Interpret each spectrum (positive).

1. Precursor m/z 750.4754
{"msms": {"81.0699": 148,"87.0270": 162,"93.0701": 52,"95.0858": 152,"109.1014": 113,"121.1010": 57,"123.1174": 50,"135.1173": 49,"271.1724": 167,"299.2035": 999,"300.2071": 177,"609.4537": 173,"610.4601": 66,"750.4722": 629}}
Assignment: Small ions: 121.1010 C9H13+, 109.1014 C8H13+, 95.0858 C7H11+, 93.0701 C7H9+, 81.0699 C6H9+. RT = 954 s

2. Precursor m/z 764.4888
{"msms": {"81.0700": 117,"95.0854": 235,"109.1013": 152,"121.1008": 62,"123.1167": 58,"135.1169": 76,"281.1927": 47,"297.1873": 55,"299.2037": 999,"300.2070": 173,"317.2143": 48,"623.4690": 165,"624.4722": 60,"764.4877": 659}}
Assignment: Neutral losses: C2H8NO4P to 623.4690. Small ions: 135.1169 C10H15+, 123.1167 C9H15+, 121.1008 C9H13+, 109.1013 C8H13+, 95.0854 C7H11+, 81.0700 C6H9+. RT = 961 s

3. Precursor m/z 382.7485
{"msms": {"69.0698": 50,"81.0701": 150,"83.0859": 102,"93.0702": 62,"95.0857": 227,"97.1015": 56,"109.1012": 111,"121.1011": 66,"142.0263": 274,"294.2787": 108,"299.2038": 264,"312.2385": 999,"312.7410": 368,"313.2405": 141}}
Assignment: Small ions: 121.1011 C9H13+, 109.1012 C8H13+, 97.1015 C7H13+, 95.0857 C7H11+, 93.0702 C7H9+, 83.0859 C6H11+, 81.0701 C6H9+. RT = 964 s

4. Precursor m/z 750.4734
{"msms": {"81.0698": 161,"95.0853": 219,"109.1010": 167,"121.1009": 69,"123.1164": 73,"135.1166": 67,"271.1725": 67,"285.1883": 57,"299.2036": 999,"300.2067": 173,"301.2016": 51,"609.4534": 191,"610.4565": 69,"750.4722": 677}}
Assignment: Neutral losses: C2H8NO4P to 609.4534. Small ions: 135.1166 C10H15+, 123.1164 C9H15+, 121.1009 C9H13+, 109.1010 C8H13+, 95.0853 C7H11+, 81.0698 C6H9+. RT = 938 s

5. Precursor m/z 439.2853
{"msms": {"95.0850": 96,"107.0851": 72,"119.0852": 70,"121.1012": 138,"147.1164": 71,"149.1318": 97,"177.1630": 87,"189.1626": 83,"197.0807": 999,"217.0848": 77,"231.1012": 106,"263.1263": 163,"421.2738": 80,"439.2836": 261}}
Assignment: Small ions: 147.1164 C11H15+, 121.1012 C9H13+, 119.0852 C9H11+, 107.0851 C8H11+, 95.0850 C7H11+. RT = 967 s

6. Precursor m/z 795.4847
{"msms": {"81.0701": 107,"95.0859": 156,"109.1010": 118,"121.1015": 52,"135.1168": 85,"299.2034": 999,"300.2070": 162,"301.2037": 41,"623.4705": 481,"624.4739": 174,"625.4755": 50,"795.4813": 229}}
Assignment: Small ions: 135.1168 C10H15+, 121.1015 C9H13+, 109.1010 C8H13+, 95.0859 C7H11+, 81.0701 C6H9+. RT = 953 s

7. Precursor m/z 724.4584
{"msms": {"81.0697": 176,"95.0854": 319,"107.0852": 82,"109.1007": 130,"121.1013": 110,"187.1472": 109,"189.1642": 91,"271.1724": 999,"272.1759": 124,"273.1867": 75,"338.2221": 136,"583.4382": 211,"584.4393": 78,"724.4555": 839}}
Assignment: Neutral losses: C2H8NO4P to 583.4382. Small ions: 121.1013 C9H13+, 109.1007 C8H13+, 107.0852 C8H11+, 95.0854 C7H11+, 81.0697 C6H9+. RT = 934 s

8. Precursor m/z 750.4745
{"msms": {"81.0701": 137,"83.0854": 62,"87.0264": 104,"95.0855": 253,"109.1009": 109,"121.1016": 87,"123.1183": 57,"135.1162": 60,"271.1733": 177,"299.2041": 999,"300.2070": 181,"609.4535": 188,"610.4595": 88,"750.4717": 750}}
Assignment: Small ions: 121.1016 C9H13+, 109.1009 C8H13+, 95.0855 C7H11+, 83.0854 C6H11+, 81.0701 C6H9+. RT = 953 s

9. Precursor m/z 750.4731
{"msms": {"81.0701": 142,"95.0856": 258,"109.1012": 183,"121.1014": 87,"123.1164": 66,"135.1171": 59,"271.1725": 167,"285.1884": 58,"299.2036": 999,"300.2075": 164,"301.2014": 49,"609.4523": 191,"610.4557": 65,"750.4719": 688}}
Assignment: Small ions: 135.1171 C10H15+, 123.1164 C9H15+, 121.1014 C9H13+, 109.1012 C8H13+, 95.0856 C7H11+, 81.0701 C6H9+. RT = 939 s

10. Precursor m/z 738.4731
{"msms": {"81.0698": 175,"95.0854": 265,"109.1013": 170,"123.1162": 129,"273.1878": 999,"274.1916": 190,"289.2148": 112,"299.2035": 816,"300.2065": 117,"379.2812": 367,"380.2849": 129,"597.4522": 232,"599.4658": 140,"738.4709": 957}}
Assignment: Small ions: 123.1162 C9H15+, 109.1013 C8H13+, 95.0854 C7H11+, 81.0698 C6H9+. RT = 957 s

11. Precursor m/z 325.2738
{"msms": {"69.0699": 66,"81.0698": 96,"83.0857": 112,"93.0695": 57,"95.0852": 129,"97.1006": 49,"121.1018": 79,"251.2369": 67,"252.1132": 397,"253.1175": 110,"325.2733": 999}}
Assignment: Tentative composition C20H37O3+. This ion alone may not settle the call. RT = 931 s.
Peaks: 325.2733 C20H37O3+ precursor | 251.2369 C17H31O+ (C3H6O2 lost) | 121.1018 C9H13+ | 97.1006 C7H13+ | 95.0852 C7H11+ | 93.0695 C7H9+ | 83.0857 C6H11+ | 81.0698 C6H9+ | 69.0699 C5H9+

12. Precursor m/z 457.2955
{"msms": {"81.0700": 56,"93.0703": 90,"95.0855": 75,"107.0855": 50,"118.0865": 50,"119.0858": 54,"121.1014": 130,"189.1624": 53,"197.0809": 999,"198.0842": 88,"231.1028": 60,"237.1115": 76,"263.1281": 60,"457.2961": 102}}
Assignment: Small ions: 121.1014 C9H13+, 119.0858 C9H11+, 118.0865 C5H12NO2+, 95.0855 C7H11+, 93.0703 C7H9+, 81.0700 C6H9+. RT = 966 s

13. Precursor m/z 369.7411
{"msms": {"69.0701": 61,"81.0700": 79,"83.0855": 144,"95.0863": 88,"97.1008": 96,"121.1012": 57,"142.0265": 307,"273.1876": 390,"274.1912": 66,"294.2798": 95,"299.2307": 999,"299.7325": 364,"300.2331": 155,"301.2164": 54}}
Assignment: Small ions: 121.1012 C9H13+, 97.1008 C7H13+, 83.0855 C6H11+, 81.0700 C6H9+, 69.0701 C5H9+. RT = 944 s

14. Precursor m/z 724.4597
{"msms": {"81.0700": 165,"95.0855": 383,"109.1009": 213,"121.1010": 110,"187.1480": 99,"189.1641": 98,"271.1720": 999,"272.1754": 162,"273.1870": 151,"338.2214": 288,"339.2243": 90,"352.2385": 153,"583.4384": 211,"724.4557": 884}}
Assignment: Small ions: 121.1010 C9H13+, 109.1009 C8H13+, 95.0855 C7H11+, 81.0700 C6H9+. RT = 937 s

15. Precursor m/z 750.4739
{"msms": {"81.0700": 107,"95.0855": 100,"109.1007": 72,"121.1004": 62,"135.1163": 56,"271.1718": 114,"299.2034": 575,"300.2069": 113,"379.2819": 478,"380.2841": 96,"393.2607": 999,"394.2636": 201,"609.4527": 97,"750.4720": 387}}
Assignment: Small ions: 135.1163 C10H15+, 109.1007 C8H13+, 95.0855 C7H11+, 81.0700 C6H9+. RT = 959 s

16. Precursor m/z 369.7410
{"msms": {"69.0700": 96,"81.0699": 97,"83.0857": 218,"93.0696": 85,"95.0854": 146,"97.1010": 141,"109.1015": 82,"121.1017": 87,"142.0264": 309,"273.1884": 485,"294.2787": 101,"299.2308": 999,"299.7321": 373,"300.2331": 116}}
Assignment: Small ions: 109.1015 C8H13+, 97.1010 C7H13+, 95.0854 C7H11+, 93.0696 C7H9+, 83.0857 C6H11+, 81.0699 C6H9+, 69.0700 C5H9+. RT = 943 s

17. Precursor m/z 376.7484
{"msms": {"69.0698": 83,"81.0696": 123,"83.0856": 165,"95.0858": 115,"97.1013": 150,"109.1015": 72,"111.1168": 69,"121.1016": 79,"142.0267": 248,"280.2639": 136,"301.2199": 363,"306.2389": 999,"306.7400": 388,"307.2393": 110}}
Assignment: Small ions: 121.1016 C9H13+, 111.1168 C8H15+, 109.1015 C8H13+, 97.1013 C7H13+, 95.0858 C7H11+, 83.0856 C6H11+, 81.0696 C6H9+, 69.0698 C5H9+. RT = 964 s

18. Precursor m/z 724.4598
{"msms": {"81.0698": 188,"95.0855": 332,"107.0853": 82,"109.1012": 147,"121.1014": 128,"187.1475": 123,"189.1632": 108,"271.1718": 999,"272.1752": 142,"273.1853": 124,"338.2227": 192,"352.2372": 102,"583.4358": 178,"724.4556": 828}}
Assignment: Small ions: 121.1014 C9H13+, 109.1012 C8H13+, 107.0853 C8H11+, 95.0855 C7H11+, 81.0698 C6H9+. RT = 935 s

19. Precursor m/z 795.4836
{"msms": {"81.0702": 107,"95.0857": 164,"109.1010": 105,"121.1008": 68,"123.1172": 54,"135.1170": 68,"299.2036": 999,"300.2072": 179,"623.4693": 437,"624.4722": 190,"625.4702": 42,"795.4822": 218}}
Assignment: Small ions: 135.1170 C10H15+, 123.1172 C9H15+, 121.1008 C9H13+, 109.1010 C8H13+, 95.0857 C7H11+, 81.0702 C6H9+. RT = 954 s

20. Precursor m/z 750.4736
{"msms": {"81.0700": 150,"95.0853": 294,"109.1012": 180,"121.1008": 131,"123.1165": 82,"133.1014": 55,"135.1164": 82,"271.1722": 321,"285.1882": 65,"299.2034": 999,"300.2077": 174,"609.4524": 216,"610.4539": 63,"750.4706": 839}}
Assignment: Small ions: 135.1164 C10H15+, 133.1014 C10H13+, 123.1165 C9H15+, 121.1008 C9H13+, 109.1012 C8H13+, 95.0853 C7H11+, 81.0700 C6H9+. RT = 940 s

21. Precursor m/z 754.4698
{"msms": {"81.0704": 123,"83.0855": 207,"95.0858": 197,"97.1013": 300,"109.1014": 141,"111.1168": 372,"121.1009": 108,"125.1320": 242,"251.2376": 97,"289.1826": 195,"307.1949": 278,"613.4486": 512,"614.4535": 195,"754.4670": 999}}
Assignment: Small ions: 125.1320 C9H17+, 121.1009 C9H13+, 111.1168 C8H15+, 109.1014 C8H13+, 97.1013 C7H13+, 95.0858 C7H11+, 83.0855 C6H11+, 81.0704 C6H9+. RT = 949 s

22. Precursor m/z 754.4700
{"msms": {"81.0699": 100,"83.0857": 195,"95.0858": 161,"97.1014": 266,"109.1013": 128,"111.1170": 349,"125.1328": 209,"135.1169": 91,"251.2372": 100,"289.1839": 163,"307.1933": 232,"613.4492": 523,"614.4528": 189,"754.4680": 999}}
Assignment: Small ions: 135.1169 C10H15+, 125.1328 C9H17+, 111.1170 C8H15+, 109.1013 C8H13+, 97.1014 C7H13+, 95.0858 C7H11+, 83.0857 C6H11+, 81.0699 C6H9+. RT = 950 s

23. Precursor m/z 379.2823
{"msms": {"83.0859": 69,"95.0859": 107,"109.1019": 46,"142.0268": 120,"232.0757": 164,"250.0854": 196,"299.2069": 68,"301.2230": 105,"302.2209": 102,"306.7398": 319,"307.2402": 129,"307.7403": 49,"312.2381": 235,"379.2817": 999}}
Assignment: Composition C21H40NaO4+; not identified further. This ion alone may not settle the call. RT = 962 s

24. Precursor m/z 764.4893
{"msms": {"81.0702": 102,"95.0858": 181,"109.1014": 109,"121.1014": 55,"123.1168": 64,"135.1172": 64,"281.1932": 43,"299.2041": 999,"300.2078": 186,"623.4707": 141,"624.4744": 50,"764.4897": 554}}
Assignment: Neutral losses: C2H8NO4P to 623.4707. Small ions: 135.1172 C10H15+, 123.1168 C9H15+, 121.1014 C9H13+, 109.1014 C8H13+, 95.0858 C7H11+, 81.0702 C6H9+. RT = 963 s

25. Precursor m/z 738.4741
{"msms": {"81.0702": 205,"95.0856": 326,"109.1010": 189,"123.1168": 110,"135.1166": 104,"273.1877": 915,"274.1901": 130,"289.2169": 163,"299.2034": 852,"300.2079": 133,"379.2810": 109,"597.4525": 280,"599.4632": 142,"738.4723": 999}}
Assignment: Small ions: 135.1166 C10H15+, 123.1168 C9H15+, 109.1010 C8H13+, 95.0856 C7H11+, 81.0702 C6H9+. RT = 956 s

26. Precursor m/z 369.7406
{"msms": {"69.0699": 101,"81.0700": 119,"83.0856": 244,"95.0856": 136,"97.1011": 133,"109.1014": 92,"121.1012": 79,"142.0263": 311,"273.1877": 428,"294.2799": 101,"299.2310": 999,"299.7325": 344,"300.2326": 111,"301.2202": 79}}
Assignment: Small ions: 121.1012 C9H13+, 109.1014 C8H13+, 97.1011 C7H13+, 95.0856 C7H11+, 83.0856 C6H11+, 81.0700 C6H9+, 69.0699 C5H9+. RT = 941 s

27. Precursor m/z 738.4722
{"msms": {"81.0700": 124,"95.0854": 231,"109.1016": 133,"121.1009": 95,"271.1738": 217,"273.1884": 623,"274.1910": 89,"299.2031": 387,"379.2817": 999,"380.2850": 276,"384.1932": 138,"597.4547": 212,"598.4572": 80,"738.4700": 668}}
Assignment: Neutral losses: C2H8NO4P to 597.4547. Small ions: 121.1009 C9H13+, 109.1016 C8H13+, 95.0854 C7H11+, 81.0700 C6H9+. RT = 962 s

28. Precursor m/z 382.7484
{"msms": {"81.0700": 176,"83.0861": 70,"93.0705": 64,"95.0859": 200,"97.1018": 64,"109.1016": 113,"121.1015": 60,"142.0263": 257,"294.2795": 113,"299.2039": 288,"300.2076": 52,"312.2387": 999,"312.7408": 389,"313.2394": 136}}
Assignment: Small ions: 121.1015 C9H13+, 109.1016 C8H13+, 95.0859 C7H11+, 81.0700 C6H9+. RT = 965 s

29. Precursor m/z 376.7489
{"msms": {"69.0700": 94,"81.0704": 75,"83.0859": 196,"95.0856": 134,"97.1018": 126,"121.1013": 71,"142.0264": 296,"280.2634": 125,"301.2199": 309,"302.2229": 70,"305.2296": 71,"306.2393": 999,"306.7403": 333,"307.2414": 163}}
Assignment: Small ions: 121.1013 C9H13+, 95.0856 C7H11+, 83.0859 C6H11+, 69.0700 C5H9+. RT = 963 s

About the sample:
Organism: Pseudoalteromonas
Acquired on: impact II
Material: bacterial culture from coral isolate
Extract: dried (lyophilized) material
